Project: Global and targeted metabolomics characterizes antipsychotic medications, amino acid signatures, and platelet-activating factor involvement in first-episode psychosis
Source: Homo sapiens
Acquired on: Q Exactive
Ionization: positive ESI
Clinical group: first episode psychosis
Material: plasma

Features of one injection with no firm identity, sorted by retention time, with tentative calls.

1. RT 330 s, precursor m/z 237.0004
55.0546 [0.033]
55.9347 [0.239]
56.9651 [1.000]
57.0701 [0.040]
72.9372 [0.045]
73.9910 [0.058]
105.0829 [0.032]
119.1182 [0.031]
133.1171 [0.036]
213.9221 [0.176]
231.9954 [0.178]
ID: Reads as inorganic or metal-containing ion.

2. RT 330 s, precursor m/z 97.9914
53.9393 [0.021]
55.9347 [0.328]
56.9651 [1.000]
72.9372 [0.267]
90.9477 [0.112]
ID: Reads as inorganic or metal-containing ion.

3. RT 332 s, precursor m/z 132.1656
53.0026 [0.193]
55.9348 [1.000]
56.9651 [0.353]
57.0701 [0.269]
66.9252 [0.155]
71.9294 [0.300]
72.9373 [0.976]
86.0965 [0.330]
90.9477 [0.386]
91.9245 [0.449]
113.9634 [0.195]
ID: No confident match or formula.
